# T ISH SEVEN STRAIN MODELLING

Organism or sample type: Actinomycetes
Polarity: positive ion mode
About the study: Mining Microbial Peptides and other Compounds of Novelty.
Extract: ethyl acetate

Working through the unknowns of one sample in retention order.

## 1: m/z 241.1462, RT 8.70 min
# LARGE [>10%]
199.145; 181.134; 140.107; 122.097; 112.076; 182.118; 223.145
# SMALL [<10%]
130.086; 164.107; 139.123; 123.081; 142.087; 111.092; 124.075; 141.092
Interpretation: No formula scored well. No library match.

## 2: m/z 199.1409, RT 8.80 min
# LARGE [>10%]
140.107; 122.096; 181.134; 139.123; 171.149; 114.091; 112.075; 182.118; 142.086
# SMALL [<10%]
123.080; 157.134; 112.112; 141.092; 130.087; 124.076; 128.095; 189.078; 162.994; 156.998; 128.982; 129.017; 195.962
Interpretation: No formula scored well. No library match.

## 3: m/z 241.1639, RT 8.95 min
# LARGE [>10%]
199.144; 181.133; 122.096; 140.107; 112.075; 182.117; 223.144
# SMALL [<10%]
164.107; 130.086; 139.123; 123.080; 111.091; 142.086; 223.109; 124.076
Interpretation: Tentative formulas, best first: C11H21N4O2+ (score 0.10, explains 91%). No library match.

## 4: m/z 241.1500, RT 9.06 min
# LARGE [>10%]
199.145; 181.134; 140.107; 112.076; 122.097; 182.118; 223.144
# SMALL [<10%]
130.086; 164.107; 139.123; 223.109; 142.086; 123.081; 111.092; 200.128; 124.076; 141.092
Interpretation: No formula scored well. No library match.

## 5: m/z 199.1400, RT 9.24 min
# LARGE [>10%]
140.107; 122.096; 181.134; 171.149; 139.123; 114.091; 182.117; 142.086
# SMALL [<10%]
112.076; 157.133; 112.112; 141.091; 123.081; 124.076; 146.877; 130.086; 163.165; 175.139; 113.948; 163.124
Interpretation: No formula scored well. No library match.

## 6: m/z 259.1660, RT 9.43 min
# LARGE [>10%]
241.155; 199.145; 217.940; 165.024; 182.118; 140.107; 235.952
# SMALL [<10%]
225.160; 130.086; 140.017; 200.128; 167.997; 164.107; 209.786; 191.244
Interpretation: C12H23N2O4+; most likely C12H22N2O4 as [M+H]+. No structure assigned.
Assigned peaks: 241.155 = C12H21N2O3+ (H2O lost)

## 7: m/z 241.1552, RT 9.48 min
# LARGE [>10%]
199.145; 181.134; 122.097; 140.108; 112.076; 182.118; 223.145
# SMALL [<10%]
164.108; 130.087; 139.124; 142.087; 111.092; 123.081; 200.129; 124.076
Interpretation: C12H21N2O3+; most likely C12H20N2O3 as [M+H]+. No structure assigned.
Assigned peaks: 111.092 = C6H11N2+; 112.076 = C6H10NO+; 223.145 = C12H19N2O2+ (H2O lost)

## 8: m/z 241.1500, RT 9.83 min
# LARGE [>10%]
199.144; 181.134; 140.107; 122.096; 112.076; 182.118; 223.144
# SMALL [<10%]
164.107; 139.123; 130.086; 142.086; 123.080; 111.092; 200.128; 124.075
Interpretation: No formula scored well. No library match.

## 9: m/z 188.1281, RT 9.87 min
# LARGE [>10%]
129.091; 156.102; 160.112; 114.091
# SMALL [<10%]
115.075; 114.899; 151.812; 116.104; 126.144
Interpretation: Ion formula probably C9H18NO3+.
Assigned peaks: 114.091 = C6H12NO+ (C3H6O2 lost); 115.075 = C6H11O2+ (C3H7NO lost); 129.091 = C7H13O2+ (C2H5NO lost); 156.102 = C8H14NO2+ (CH4O lost)

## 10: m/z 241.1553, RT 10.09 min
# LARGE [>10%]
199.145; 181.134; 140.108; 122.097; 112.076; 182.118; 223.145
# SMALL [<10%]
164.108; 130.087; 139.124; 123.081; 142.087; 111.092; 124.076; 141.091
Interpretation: C12H21N2O3+; most likely C12H20N2O3 as [M+H]+. No structure assigned.
Assigned peaks: 112.076 = C6H10NO+; 223.145 = C12H19N2O2+ (H2O lost)

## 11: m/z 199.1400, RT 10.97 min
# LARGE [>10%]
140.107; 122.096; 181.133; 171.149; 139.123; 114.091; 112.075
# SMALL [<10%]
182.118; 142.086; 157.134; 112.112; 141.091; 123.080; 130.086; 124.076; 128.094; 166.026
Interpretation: No formula scored well. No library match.

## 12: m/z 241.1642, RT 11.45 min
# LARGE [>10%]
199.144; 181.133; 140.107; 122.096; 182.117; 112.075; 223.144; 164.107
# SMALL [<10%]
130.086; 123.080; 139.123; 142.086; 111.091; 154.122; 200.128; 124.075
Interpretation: Tentative formulas, best first: C11H21N4O2+ (score 0.12, explains 92%). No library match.

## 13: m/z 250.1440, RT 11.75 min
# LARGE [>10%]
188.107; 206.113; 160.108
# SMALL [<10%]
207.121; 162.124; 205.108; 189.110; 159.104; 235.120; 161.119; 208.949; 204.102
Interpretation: Ion formula probably C14H20NO3+.
Assigned peaks: 188.107 = C12H14NO+ (C2H6O2 lost)

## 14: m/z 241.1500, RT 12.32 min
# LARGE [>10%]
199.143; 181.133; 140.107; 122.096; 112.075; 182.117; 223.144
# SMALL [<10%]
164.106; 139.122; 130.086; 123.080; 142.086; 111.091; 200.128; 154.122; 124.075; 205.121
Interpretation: No formula scored well. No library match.

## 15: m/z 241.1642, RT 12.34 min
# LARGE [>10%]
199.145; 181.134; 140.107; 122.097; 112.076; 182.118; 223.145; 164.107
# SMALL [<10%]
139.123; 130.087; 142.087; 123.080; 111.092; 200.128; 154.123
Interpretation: Tentative formulas, best first: C11H21N4O2+ (score 0.13, explains 94%). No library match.

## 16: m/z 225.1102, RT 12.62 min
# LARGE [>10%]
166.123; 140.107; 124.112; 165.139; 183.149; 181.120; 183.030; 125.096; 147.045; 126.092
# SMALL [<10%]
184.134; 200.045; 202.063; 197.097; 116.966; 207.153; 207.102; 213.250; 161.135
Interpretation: No formula scored well. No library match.

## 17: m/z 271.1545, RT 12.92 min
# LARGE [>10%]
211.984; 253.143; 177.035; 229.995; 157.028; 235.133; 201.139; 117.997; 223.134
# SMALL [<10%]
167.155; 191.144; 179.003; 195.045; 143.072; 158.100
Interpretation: Ion formula probably C14H23O5+. Another ion of the same compound would help confirm this. Some main peaks are unassigned, so the spectrum may be mixed.

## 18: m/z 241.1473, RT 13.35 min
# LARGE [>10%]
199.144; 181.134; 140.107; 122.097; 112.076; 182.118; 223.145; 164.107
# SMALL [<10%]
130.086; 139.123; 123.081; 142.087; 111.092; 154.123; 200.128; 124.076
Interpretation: No formula scored well. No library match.

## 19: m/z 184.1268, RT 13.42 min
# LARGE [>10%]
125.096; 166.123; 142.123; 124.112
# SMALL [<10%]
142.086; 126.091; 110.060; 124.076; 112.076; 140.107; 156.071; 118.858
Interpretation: No formula scored well. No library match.

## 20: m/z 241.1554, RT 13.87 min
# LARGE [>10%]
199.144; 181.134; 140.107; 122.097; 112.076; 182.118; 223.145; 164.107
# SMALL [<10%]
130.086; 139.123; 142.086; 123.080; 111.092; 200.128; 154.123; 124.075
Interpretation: C12H21N2O3+; most likely C12H20N2O3 as [M+H]+. No structure assigned.
Assigned peaks: 112.076 = C6H10NO+; 223.145 = C12H19N2O2+ (H2O lost)

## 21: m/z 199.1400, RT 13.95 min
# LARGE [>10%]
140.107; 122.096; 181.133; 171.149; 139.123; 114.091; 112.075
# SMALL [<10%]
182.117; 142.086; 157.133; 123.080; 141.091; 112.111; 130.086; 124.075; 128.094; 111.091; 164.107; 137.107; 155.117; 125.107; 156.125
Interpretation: No formula scored well. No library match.

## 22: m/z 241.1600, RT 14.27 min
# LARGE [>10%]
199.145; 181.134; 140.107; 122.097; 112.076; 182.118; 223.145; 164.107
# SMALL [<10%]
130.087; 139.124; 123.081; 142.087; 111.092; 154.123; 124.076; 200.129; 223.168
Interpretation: No formula scored well. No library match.
